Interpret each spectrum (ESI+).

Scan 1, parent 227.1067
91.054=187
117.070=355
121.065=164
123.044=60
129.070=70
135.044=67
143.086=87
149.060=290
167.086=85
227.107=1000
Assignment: [M+H]+ of C15H14O2; best candidate, uncertain: Pinosylvin methyl ether, COc1cc(O)cc(C=Cc2ccccc2)c1. Likely class: Stilbenes. (p = 0.65). RT 288 s.
Assigned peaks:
- 91.054: C7H7+
- 117.070: C9H9+
- 121.065: C8H9O+
- 123.044: C7H7O2+
- 129.070: C10H9+ (loss of C5H6O2)
- 135.044: C8H7O2+ (loss of C7H8)
- 143.086: C11H11+ (loss of C4H4O2)
- 149.060: C9H9O2+ (loss of C6H6)
- 167.086: C13H11+ (loss of C2H4O2)
- 227.107: C15H15O2+ precursor
Candidates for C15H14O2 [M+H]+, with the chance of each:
- Pinosylvin methyl ether, COc1cc(O)cc(C=Cc2ccccc2)c1 (0.65)
- C=C1C(OC)=CC(=O)C1C=Cc1ccccc1 (0.04)
- 5-methoxy-2-[(E)-2-phenylethenyl]phenol, COc1ccc(C=Cc2ccccc2)c(O)c1 (0.03)
- not listed (0.28)

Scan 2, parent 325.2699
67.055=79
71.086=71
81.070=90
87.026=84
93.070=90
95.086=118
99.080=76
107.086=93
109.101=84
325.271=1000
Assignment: C18H38NaO3+; most likely C18H38O3 as [M+Na]+. No structure assigned. This ion alone may not settle the call. (p = 0.72). RT 288 s.
Assigned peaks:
- 67.055: C5H7+
- 71.086: C5H11+
- 81.070: C6H9+
- 93.070: C7H9+
- 95.086: C7H11+
- 99.080: C6H11O+
- 107.086: C8H11+
- 109.101: C8H13+
- 325.271: C18H38NaO3+ precursor

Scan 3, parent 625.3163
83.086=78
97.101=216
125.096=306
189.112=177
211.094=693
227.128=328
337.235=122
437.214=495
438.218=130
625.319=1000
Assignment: Tentative composition C30H50NaO12+. RT 288 s.
Assigned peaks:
- 83.086: C6H11+
- 97.101: C7H13+
- 125.096: C8H13O+
- 189.112: C9H17O4+
- 211.094: C9H16NaO4+
- 227.128: C12H19O4+
- 337.235: C18H34NaO4+
- 625.319: C30H50NaO12+ precursor

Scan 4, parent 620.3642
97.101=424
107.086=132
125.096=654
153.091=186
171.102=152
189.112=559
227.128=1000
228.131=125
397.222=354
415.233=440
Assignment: Tentative composition C30H54NO12+. RT 288 s.
Assigned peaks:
- 97.101: C7H13+
- 107.086: C8H11+
- 125.096: C8H13O+
- 153.091: C9H13O2+
- 171.102: C9H15O3+
- 189.112: C9H17O4+
- 227.128: C12H19O4+
- 397.222: C21H33O7+
- 415.233: C21H35O8+

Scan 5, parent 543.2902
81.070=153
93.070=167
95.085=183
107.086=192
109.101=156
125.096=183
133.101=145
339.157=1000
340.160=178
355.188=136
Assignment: Ranked ion formulas (unconfirmed): C26H43N2O10+ (score 0.60, explains 96%). If C26H43N2O10+: fragment formulas: 355.188 C17H27N2O6+, 339.157 C16H23N2O6+, 133.101 C10H13+, 125.096 C8H13O+, 109.101 C8H13+, 107.086 C8H11+, 95.085 C7H11+, 93.070 C7H9+, 81.070 C6H9+. RT 289 s.

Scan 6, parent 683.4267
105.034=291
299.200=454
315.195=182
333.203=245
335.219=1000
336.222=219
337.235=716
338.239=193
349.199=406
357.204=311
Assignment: Not annotated. RT 289 s.

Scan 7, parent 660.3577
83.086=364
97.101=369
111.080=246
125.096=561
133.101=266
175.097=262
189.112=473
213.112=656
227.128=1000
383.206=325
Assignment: Tentative composition C32H54NO13+. The call may need more than this one scan. (p = 0.52). RT 289 s.
Assigned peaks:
- 83.086: C6H11+
- 97.101: C7H13+
- 111.080: C7H11O+
- 125.096: C8H13O+
- 133.101: C10H13+
- 175.097: C8H15O4+
- 189.112: C9H17O4+
- 213.112: C11H17O4+
- 227.128: C12H19O4+
- 383.206: C20H31O7+

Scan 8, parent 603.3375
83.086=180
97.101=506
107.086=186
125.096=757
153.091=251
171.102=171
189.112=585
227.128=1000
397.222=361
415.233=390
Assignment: Tentative composition C30H51O12+. RT 290 s.
Assigned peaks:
- 83.086: C6H11+
- 97.101: C7H13+
- 107.086: C8H11+
- 125.096: C8H13O+
- 153.091: C9H13O2+
- 171.102: C9H15O3+
- 189.112: C9H17O4+
- 227.128: C12H19O4+
- 397.222: C21H33O7+
- 415.233: C21H35O8+

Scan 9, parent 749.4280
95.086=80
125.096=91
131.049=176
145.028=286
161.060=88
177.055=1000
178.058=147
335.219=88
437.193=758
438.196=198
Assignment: Small ions: 95.086 C7H11+. RT 292 s.

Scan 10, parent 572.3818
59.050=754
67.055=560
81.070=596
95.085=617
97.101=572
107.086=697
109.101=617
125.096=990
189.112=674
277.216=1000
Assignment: Small ions: 109.101 C8H13+, 107.086 C8H11+, 97.101 C7H13+, 95.085 C7H11+, 81.070 C6H9+, 67.055 C5H7+, 59.050 C3H7O+. Ranked ion formulas (unconfirmed): C30H54NO9+ (score 0.12, explains 100%). RT 292 s.

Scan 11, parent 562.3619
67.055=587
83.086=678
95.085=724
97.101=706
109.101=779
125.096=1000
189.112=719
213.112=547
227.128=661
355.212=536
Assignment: Tentative composition C28H52NO10+. RT 293 s.
Assigned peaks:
- 67.055: C5H7+
- 83.086: C6H11+
- 95.085: C7H11+
- 97.101: C7H13+
- 109.101: C8H13+
- 125.096: C8H13O+
- 189.112: C9H17O4+
- 213.112: C11H17O4+
- 227.128: C12H19O4+
- 355.212: C19H31O6+

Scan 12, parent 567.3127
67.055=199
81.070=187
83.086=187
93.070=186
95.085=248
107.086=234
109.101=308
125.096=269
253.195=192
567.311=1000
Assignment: Small ions: 109.101 C8H13+, 107.086 C8H11+, 95.085 C7H11+, 93.070 C7H9+, 83.086 C6H11+, 81.070 C6H9+, 67.055 C5H7+. Ranked ion formulas (unconfirmed): C28H48NaO10+ (score 0.14, explains 100%). RT 293 s.

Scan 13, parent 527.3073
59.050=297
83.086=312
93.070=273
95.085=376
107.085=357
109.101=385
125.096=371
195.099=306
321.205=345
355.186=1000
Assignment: Small ions: 109.101 C8H13+, 107.085 C8H11+, 95.085 C7H11+, 93.070 C7H9+, 83.086 C6H11+, 59.050 C3H7O+. RT 293 s.

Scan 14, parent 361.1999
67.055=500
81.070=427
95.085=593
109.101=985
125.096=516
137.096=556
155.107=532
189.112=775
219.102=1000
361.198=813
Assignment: Ranked ion formulas (unconfirmed): C21H29O5+ (score 0.72, explains 100%). If C21H29O5+: fragments: 219.102 C13H15O3+, 189.112 C9H17O4+, 155.107 C9H15O2+, 137.096 C9H13O+, 125.096 C8H13O+, 109.101 C8H13+, 95.085 C7H11+, 81.070 C6H9+, 67.055 C5H7+. RT 294 s.

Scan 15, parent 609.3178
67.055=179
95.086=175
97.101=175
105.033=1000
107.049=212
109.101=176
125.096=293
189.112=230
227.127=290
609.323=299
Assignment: Small ions: 109.101 C8H13+, 97.101 C7H13+, 95.086 C7H11+, 67.055 C5H7+. Ranked ion formulas (unconfirmed): C32H50O9P+ (score 0.26, explains 100%). RT 294 s.

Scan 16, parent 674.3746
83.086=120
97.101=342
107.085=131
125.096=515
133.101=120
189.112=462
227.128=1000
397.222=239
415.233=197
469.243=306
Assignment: Small ions: 133.101 C10H13+, 107.085 C8H11+, 97.101 C7H13+, 83.086 C6H11+. Ranked ion formulas (unconfirmed): C33H56NO13+ (score 0.25, explains 93%). RT 294 s.

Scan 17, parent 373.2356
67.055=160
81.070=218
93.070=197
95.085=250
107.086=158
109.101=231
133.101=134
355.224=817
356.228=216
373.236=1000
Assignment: Ion formula C21H34NaO4+; adduct and structure open. A better scan would help confirm this. (p = 0.92). RT 295 s.
Assigned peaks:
- 67.055: C5H7+
- 81.070: C6H9+
- 93.070: C7H9+
- 95.085: C7H11+
- 107.086: C8H11+
- 109.101: C8H13+
- 133.101: C10H13+
- 355.224: C21H32NaO3+ (loss of H2O)
- 373.236: C21H34NaO4+ precursor

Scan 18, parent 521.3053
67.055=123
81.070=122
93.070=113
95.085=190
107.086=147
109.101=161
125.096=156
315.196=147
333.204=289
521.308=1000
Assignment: Small ions: 109.101 C8H13+, 107.086 C8H11+, 95.085 C7H11+, 93.070 C7H9+, 81.070 C6H9+, 67.055 C5H7+. RT 295 s.

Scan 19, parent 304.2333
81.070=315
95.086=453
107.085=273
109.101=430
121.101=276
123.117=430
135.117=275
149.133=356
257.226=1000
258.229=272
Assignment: Small ions: 95.086 C7H11+, 81.070 C6H9+. RT 295 s.

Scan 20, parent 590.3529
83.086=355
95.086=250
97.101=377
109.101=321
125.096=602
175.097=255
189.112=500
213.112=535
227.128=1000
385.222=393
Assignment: Small ions: 109.101 C8H13+, 97.101 C7H13+, 95.086 C7H11+, 83.086 C6H11+. Ranked ion formulas (unconfirmed): C29H52NO11+ (score 0.28, explains 97%). RT 295 s.

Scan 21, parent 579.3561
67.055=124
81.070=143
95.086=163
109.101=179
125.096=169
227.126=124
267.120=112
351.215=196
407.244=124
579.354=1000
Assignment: Small ions: 109.101 C8H13+, 95.086 C7H11+, 81.070 C6H9+, 67.055 C5H7+. RT 296 s.

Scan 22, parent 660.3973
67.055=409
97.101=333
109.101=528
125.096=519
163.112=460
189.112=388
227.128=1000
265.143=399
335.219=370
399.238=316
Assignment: Tentative composition C33H58NO12+. (p = 0.56). RT 296 s.
Assigned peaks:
- 67.055: C5H7+
- 97.101: C7H13+
- 109.101: C8H13+
- 125.096: C8H13O+
- 163.112: C11H15O+
- 189.112: C9H17O4+
- 227.128: C12H19O4+
- 265.143: C15H21O4+
- 399.238: C21H35O7+

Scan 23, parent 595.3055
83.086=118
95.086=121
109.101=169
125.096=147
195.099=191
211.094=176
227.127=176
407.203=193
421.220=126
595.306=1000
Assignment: Small ions: 109.101 C8H13+, 95.086 C7H11+, 83.086 C6H11+. Ranked ion formulas (unconfirmed): C29H48NaO11+ (score 0.10, explains 100%). RT 296 s.

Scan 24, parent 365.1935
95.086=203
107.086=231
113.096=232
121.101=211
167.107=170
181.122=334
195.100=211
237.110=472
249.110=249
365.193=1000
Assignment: Tentative composition C18H30NaO6+. A better scan would help confirm this. (p = 0.80). RT 297 s.
Assigned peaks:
- 95.086: C7H11+
- 107.086: C8H11+
- 113.096: C7H13O+
- 121.101: C9H13+
- 167.107: C10H15O2+
- 181.122: C11H17O2+
- 195.100: C9H16NaO3+
- 237.110: C11H18NaO4+
- 249.110: C12H18NaO4+
- 365.193: C18H30NaO6+ precursor

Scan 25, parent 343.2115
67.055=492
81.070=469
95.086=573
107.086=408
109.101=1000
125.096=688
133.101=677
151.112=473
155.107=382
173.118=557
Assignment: C18H31O6+; most likely C18H30O6 as [M+H]+. No structure assigned. (p = 0.90). RT 297 s.
Assigned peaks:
- 67.055: C5H7+
- 81.070: C6H9+
- 95.086: C7H11+
- 107.086: C8H11+
- 109.101: C8H13+
- 125.096: C8H13O+
- 133.101: C10H13+
- 151.112: C10H15O+
- 155.107: C9H15O2+
- 173.118: C9H17O3+

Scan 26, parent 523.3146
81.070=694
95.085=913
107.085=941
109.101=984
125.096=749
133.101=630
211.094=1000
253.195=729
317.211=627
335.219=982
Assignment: Small ions: 133.101 C10H13+, 109.101 C8H13+, 107.085 C8H11+, 95.085 C7H11+, 81.070 C6H9+. RT 298 s.

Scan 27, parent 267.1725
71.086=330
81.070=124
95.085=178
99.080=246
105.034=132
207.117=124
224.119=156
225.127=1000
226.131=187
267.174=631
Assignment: Tentative composition C19H23O+. (p = 0.60). RT 298 s.
Assigned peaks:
- 71.086: C5H11+
- 81.070: C6H9+
- 95.085: C7H11+
- 99.080: C6H11O+
- 105.034: C7H5O+
- 207.117: C16H15+ (loss of C3H8O)
- 224.119: C16H16O+•
- 225.127: C16H17O+ (loss of C3H6)
- 267.174: C19H23O+ precursor

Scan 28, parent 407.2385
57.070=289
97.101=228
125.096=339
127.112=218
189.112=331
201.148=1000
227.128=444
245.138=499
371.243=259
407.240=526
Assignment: C21H36NaO6+; most likely C21H36O6 as [M+Na]+. No structure assigned. A better scan would help confirm this. (p = 0.77). RT 299 s.
Assigned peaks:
- 57.070: C4H9+
- 97.101: C7H13+
- 125.096: C8H13O+
- 127.112: C8H15O+
- 189.112: C9H17O4+
- 201.148: C11H21O3+
- 227.128: C12H19O4+
- 245.138: C12H21O5+
- 371.243: C20H35O6+ (loss of CHNa)
- 407.240: C21H36NaO6+ precursor

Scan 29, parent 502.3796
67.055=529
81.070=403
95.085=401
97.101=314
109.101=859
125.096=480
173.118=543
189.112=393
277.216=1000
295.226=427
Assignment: Small ions: 109.101 C8H13+, 97.101 C7H13+, 95.085 C7H11+, 81.070 C6H9+, 67.055 C5H7+. RT 299 s.

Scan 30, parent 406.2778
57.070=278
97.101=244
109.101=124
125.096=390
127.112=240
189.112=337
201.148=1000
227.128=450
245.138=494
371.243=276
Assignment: Tentative composition C20H40NO7+. RT 299 s.
Assigned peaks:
- 57.070: C4H9+
- 97.101: C7H13+
- 109.101: C8H13+
- 125.096: C8H13O+
- 127.112: C8H15O+
- 189.112: C9H17O4+
- 201.148: C11H21O3+
- 245.138: C12H21O5+
- 371.243: C20H35O6+ (loss of H2O + NH3)

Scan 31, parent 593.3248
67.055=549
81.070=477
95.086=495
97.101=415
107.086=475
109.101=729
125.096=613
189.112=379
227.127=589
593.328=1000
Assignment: Tentative composition C30H50NaO10+. RT 299 s.
Assigned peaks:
- 67.055: C5H7+
- 81.070: C6H9+
- 95.086: C7H11+
- 97.101: C7H13+
- 107.086: C8H11+
- 109.101: C8H13+
- 125.096: C8H13O+
- 189.112: C9H17O4+
- 227.127: C12H19O4+
- 593.328: C30H50NaO10+ precursor

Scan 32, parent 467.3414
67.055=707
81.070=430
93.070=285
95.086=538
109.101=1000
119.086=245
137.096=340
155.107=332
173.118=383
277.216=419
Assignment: Small ions: 119.086 C9H11+, 109.101 C8H13+, 95.086 C7H11+, 93.070 C7H9+, 81.070 C6H9+, 67.055 C5H7+. RT 299 s.

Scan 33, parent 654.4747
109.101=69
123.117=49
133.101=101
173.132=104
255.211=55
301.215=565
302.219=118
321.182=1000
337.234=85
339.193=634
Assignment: Small ions: 173.132 C13H17+, 133.101 C10H13+, 109.101 C8H13+. RT 300 s.

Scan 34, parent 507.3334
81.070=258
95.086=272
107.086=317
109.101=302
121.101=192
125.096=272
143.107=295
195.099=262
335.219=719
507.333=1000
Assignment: Tentative composition C29H47O7+. This ion alone may not settle the call. (p = 0.67). RT 300 s.
Assigned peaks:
- 81.070: C6H9+
- 95.086: C7H11+
- 107.086: C8H11+
- 109.101: C8H13+
- 121.101: C9H13+
- 125.096: C8H13O+
- 143.107: C8H15O2+
- 507.333: C29H47O7+ precursor

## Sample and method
Species: Mus musculus
Mass spectrometer: Q Exactive
Preparation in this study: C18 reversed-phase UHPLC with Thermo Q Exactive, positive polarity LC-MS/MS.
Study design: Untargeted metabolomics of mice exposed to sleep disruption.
Strain: C57BL/6N
Method: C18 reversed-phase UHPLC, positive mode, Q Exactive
Treatment: sleep disruption (group not specified)
Project: ONR MouseStudy
